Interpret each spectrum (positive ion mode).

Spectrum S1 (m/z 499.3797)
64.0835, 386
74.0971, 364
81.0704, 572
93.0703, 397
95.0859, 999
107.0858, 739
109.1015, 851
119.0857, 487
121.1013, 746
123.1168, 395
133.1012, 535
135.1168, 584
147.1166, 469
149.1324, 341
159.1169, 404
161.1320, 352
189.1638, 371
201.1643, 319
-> By mass alone: 119.0857 C9H11+, 109.1015 C8H13+, 107.0858 C8H11+, 95.0859 C7H11+, 93.0703 C7H9+, 81.0704 C6H9+, 74.0971 C4H12N+. No formula scored well. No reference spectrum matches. tR 7.2 min.

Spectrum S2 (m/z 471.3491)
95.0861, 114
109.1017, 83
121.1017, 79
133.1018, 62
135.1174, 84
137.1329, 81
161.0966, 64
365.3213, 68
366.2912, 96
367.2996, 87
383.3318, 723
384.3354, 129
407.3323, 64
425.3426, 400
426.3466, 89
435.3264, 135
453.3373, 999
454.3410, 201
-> By mass alone: 137.1329 C10H17+, 109.1017 C8H13+, 95.0861 C7H11+. No formula scored well. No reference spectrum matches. tR 7.2 min.

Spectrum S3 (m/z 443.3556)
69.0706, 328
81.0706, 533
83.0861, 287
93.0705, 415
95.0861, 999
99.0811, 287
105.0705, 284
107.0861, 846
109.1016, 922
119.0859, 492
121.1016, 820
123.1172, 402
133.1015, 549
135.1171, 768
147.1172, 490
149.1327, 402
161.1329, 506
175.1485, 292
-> By mass alone: 119.0859 C9H11+, 109.1016 C8H13+, 107.0861 C8H11+, 105.0705 C8H9+, 99.0811 C6H11O+, 95.0861 C7H11+, 93.0705 C7H9+, 83.0861 C6H11+, 81.0706 C6H9+, 69.0706 C5H9+. No formula scored well. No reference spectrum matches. tR 7.2 min.

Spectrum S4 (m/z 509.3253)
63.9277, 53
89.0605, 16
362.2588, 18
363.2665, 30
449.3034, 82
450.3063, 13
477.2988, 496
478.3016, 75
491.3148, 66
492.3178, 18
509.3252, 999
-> No formula scored well. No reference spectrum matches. tR 7.1 min.

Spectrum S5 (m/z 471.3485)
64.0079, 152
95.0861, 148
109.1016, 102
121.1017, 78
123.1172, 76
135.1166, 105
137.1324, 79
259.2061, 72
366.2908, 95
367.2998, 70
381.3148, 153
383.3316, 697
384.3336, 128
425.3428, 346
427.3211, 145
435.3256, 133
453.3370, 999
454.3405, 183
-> By mass alone: 137.1324 C10H17+, 109.1016 C8H13+, 95.0861 C7H11+. No formula scored well. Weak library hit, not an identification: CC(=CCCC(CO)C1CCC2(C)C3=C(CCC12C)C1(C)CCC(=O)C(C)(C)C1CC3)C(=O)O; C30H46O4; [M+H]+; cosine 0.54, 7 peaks. tR 7.2 min.

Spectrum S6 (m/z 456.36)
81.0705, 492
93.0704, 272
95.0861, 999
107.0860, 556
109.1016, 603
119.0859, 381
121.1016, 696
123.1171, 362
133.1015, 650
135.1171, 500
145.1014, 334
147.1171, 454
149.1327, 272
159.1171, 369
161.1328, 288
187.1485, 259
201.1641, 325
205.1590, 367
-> By mass alone: 119.0859 C9H11+, 109.1016 C8H13+, 107.0860 C8H11+, 95.0861 C7H11+, 93.0704 C7H9+, 81.0705 C6H9+. No formula scored well. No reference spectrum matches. tR 7.2 min.

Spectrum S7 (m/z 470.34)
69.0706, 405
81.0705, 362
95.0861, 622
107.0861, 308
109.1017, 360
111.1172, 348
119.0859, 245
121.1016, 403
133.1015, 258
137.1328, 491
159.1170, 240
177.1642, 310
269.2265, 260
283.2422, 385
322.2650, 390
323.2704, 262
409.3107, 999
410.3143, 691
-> By mass alone: 137.1328 C10H17+, 119.0859 C9H11+, 111.1172 C8H15+, 109.1017 C8H13+, 107.0861 C8H11+, 95.0861 C7H11+, 81.0705 C6H9+, 69.0706 C5H9+. No formula scored well. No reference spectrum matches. tR 7.3 min.

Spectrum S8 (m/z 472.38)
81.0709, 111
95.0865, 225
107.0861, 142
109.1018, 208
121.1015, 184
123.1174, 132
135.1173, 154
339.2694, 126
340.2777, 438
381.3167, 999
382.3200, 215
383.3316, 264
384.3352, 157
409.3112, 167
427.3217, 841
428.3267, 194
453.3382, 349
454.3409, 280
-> By mass alone: 109.1018 C8H13+, 107.0861 C8H11+. No formula scored well. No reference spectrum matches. tR 7.2 min.

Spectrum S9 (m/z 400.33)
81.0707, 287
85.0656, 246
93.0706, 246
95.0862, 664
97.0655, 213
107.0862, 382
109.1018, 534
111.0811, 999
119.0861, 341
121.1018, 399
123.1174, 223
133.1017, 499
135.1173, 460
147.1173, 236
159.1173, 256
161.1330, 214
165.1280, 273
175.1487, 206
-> By mass alone: 165.1280 C11H17O+, 119.0861 C9H11+, 111.0811 C7H11O+, 109.1018 C8H13+, 107.0862 C8H11+, 97.0655 C6H9O+, 95.0862 C7H11+, 93.0706 C7H9+, 85.0656 C5H9O+, 81.0707 C6H9+. No formula scored well. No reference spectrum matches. tR 7.2 min.

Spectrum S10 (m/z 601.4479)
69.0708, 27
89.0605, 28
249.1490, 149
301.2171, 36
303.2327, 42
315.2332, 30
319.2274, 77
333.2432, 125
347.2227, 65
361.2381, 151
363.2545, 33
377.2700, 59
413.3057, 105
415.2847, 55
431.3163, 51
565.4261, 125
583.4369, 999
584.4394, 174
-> No formula scored well. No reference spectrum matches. tR 7.1 min.

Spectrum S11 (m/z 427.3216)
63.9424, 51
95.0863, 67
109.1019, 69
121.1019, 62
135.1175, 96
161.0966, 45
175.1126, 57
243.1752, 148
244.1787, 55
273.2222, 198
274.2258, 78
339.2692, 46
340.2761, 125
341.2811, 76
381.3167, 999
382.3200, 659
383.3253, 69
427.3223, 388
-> By mass alone: 109.1019 C8H13+, 95.0863 C7H11+. No formula scored well. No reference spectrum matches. tR 7.2 min.

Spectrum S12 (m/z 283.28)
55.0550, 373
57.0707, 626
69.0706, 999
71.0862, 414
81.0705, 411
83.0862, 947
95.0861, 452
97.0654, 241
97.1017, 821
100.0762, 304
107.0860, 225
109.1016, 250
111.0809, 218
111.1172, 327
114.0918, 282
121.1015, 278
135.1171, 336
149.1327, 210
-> By mass alone: 83.0862 C6H11+, 81.0705 C6H9+, 71.0862 C5H11+, 69.0706 C5H9+. No formula scored well. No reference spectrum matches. tR 7.3 min.

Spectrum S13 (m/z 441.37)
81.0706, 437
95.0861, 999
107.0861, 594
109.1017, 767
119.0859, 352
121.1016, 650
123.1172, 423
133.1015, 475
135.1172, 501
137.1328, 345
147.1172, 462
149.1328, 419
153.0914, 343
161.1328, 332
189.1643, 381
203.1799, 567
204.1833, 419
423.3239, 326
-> By mass alone: 137.1328 C10H17+, 119.0859 C9H11+, 109.1017 C8H13+, 107.0861 C8H11+, 95.0861 C7H11+, 81.0706 C6H9+. No formula scored well. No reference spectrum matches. tR 7.1 min.

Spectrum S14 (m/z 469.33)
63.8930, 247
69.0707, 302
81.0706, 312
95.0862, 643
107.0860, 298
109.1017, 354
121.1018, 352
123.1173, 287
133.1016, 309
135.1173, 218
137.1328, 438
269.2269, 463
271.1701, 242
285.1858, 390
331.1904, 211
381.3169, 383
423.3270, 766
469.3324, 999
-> By mass alone: 137.1328 C10H17+, 109.1017 C8H13+, 107.0860 C8H11+, 95.0862 C7H11+, 81.0706 C6H9+, 69.0707 C5H9+. No formula scored well. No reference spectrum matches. tR 7.1 min.

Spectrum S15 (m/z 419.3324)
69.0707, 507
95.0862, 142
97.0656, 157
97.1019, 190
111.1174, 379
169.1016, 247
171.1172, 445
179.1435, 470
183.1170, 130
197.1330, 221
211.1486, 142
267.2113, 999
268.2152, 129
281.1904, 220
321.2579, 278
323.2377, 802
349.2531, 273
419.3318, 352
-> By mass alone: 171.1172 C13H15+, 169.1016 C13H13+, 111.1174 C8H15+, 97.1019 C7H13+, 97.0656 C6H9O+, 95.0862 C7H11+, 69.0707 C5H9+. No formula scored well. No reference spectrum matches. tR 7.2 min.

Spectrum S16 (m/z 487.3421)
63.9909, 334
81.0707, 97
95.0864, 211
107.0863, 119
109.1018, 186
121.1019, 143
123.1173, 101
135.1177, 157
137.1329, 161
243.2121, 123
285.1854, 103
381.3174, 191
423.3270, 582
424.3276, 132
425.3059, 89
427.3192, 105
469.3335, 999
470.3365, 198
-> By mass alone: 137.1329 C10H17+, 109.1018 C8H13+, 107.0863 C8H11+, 81.0707 C6H9+. No formula scored well. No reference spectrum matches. tR 7.1 min.

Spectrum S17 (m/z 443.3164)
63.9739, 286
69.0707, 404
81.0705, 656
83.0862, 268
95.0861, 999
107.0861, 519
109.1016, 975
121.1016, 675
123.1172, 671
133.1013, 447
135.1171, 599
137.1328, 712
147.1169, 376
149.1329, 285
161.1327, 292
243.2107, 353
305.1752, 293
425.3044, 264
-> By mass alone: 137.1328 C10H17+, 109.1016 C8H13+, 107.0861 C8H11+, 95.0861 C7H11+, 83.0862 C6H11+, 81.0705 C6H9+, 69.0707 C5H9+. No formula scored well. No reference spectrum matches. tR 7.1 min.

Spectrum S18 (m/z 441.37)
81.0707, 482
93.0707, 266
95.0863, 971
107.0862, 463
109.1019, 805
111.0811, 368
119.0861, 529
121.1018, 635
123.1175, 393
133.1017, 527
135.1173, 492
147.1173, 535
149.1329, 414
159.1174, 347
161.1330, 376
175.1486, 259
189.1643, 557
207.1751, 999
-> By mass alone: 119.0861 C9H11+, 111.0811 C7H11O+, 109.1019 C8H13+, 107.0862 C8H11+, 95.0863 C7H11+, 93.0707 C7H9+, 81.0707 C6H9+. No formula scored well. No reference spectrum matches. tR 7.2 min.

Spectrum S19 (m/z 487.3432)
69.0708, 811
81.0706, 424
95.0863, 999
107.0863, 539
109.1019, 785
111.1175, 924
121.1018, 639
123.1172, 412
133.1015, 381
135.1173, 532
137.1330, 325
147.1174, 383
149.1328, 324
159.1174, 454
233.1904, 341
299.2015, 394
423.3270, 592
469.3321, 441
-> By mass alone: 137.1330 C10H17+, 111.1175 C8H15+, 109.1019 C8H13+, 107.0863 C8H11+, 95.0863 C7H11+, 81.0706 C6H9+. No formula scored well. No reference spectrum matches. tR 7.3 min.

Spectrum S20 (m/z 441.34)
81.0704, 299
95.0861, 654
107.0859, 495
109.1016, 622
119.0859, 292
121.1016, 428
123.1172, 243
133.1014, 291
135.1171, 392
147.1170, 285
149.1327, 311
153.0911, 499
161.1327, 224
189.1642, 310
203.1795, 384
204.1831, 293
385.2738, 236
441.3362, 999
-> By mass alone: 119.0859 C9H11+, 109.1016 C8H13+, 107.0859 C8H11+, 95.0861 C7H11+, 81.0704 C6H9+. No formula scored well. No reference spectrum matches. tR 7.1 min.

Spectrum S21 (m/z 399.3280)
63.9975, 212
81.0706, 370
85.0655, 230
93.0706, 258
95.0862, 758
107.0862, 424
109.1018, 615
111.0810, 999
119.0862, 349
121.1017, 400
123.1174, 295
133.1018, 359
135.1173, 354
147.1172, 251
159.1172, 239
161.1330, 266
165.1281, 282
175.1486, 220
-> By mass alone: 165.1281 C11H17O+, 119.0862 C9H11+, 111.0810 C7H11O+, 109.1018 C8H13+, 107.0862 C8H11+, 95.0862 C7H11+, 93.0706 C7H9+, 85.0655 C5H9O+, 81.0706 C6H9+. No formula scored well. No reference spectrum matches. tR 7.3 min.

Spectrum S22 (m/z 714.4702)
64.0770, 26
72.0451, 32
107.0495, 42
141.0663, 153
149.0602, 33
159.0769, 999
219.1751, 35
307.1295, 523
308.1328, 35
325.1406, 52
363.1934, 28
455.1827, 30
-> By mass alone: 159.0769 C6H11N2O3+, 141.0663 C6H9N2O2+. No formula scored well. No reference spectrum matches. tR 7.3 min.

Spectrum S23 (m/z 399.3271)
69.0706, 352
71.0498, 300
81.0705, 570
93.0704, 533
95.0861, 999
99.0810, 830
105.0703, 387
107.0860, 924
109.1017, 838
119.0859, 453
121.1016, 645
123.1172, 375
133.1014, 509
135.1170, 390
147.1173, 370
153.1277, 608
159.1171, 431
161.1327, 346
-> By mass alone: 153.1277 C10H17O+, 119.0859 C9H11+, 109.1017 C8H13+, 107.0860 C8H11+, 105.0703 C8H9+, 99.0810 C6H11O+, 95.0861 C7H11+, 93.0704 C7H9+, 81.0705 C6H9+, 71.0498 C4H7O+, 69.0706 C5H9+. No formula scored well. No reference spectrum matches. tR 7.1 min.

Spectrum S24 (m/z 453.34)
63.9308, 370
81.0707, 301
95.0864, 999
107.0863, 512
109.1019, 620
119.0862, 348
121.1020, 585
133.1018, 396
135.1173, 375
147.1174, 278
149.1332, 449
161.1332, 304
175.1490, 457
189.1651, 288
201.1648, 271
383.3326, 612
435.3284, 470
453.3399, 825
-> By mass alone: 119.0862 C9H11+, 109.1019 C8H13+, 107.0863 C8H11+, 95.0864 C7H11+, 81.0707 C6H9+. No formula scored well. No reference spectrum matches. tR 7.1 min.

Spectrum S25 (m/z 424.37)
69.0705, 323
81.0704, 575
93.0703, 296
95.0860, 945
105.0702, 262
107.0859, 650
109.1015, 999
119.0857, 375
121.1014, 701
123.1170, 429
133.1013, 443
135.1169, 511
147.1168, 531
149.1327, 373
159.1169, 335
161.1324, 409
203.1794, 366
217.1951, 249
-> By mass alone: 119.0857 C9H11+, 109.1015 C8H13+, 107.0859 C8H11+, 105.0702 C8H9+, 95.0860 C7H11+, 93.0703 C7H9+, 81.0704 C6H9+, 69.0705 C5H9+. No formula scored well. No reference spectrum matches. tR 7.2 min.

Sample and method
Source: Euphorbiaceae
Acquired on: Q-Exactive Plus
Preparation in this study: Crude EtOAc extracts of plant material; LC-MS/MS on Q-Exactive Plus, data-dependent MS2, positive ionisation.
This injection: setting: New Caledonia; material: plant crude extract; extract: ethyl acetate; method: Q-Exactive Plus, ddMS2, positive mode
Project: New Caledonian Euphorbiaceae part2
Repository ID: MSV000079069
